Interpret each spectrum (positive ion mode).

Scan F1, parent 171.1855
strong (>30%): 100.1120 [C6H14N+ (C4H9N lost)] 148.9770 130.9666
medium (5-30%): 142.1466 107.9505 89.9398 171.1855 [C10H23N2+ (precursor)] 128.1435 [C8H18N+ (C2H5N lost)] 125.9610 101.1155 89.0708
weak (<5%): 150.0140 72.0810 [C4H10N+ (C6H13N lost)] 72.0446
-> Ion C10H23N2+, likely [M+H]+ of C10H22N2; structure open. A better scan would help confirm this. Estimated probability 0.83. Eluted at 0.1 min.
Ranked candidates for C10H22N2 [M+H]+: 0.16 N,N,N',N'-tetraethylethene-1,2-diamine, CCN(C=CN(CC)CC)CC | 0.84 something else

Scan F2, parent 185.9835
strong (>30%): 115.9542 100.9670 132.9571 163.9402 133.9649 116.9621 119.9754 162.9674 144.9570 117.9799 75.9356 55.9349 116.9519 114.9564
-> Likely inorganic or metal-containing ion. Estimated probability 0.80. Eluted at 0.2 min.

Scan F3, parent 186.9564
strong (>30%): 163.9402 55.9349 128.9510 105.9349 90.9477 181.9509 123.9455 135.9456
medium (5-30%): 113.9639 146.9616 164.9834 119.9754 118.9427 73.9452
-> Likely inorganic or metal-containing ion. Estimated probability 0.80. Eluted at 0.1 min.

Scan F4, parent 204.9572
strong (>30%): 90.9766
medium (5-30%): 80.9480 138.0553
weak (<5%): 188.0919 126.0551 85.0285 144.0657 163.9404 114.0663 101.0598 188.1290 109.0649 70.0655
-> Likely inorganic or metal-containing ion. Estimated probability 0.80. Eluted at 0.2 min.

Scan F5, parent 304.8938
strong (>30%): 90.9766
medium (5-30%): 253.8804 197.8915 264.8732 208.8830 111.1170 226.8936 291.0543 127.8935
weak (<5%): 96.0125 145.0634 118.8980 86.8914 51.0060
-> Likely inorganic or metal-containing ion. Estimated probability 0.80. Eluted at 0.1 min.

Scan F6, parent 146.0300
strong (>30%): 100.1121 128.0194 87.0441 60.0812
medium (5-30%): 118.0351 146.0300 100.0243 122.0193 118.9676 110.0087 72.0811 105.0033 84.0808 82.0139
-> Neutral losses: H2O to 128.0194, CO to 118.0351, 2 H2O to 110.0087, CH2O2 to 100.0243. No formula scored well. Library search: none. Eluted at 0.2 min.

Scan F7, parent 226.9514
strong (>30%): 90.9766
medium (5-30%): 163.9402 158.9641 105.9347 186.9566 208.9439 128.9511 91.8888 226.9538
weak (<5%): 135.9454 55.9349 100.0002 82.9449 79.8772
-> Likely inorganic or metal-containing ion. Estimated probability 0.80. Eluted at 0.1 min.

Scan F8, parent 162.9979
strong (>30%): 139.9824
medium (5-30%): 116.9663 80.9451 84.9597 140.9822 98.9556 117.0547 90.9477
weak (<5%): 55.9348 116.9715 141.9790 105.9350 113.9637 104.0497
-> Likely inorganic or metal-containing ion. Estimated probability 0.80. Eluted at 0.1 min.

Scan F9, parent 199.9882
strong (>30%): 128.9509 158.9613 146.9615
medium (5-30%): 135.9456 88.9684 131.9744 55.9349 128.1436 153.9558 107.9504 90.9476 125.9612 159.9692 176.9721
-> Likely inorganic or metal-containing ion. Estimated probability 0.80. Eluted at 0.1 min.

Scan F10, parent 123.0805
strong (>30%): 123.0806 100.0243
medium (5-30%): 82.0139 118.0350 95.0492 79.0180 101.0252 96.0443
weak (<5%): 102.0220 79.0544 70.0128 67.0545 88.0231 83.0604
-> Ion formula C8H11O+; adduct and structure open. A better scan would help confirm this. Eluted at 0.2 min.

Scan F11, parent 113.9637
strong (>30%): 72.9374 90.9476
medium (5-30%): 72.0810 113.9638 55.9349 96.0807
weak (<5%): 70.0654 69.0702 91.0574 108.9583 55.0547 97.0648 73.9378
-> Reads as iron adduct ion (FeC2H4NO+). Estimated probability 0.97. Eluted at 0.1 min.

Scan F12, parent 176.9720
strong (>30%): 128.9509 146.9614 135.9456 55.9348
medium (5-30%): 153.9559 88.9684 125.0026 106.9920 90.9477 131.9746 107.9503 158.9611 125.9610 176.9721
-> Likely inorganic or metal-containing ion. Estimated probability 0.80. Eluted at 0.1 min.

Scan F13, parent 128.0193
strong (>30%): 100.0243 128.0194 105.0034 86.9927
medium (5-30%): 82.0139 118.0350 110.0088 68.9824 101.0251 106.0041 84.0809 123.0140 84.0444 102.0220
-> Reads as magnesium adduct ion (MgC3H6NO3+). Estimated probability 0.73. Eluted at 0.2 min.

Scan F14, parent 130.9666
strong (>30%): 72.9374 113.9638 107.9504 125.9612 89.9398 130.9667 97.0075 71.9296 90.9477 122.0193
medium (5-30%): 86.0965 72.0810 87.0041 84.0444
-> Reads as iron adduct ion (FeC2H5NO2+). Estimated probability 0.97. Eluted at 0.1 min.

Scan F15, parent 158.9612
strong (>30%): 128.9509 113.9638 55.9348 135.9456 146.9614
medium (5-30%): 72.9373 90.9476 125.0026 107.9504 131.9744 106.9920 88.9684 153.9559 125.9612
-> Likely inorganic or metal-containing ion. Estimated probability 0.80. Eluted at 0.1 min.

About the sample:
Source: Homo sapiens
Instrument: Q Exactive
Preparation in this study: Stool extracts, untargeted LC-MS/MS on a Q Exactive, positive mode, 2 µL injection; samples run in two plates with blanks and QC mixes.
Material: stool
Method: positive mode, Q Exactive
Clinical group: schizophrenia
Study: Schizophrenia and aging study
Keywords: Metabolomics, Stool, LC/MS
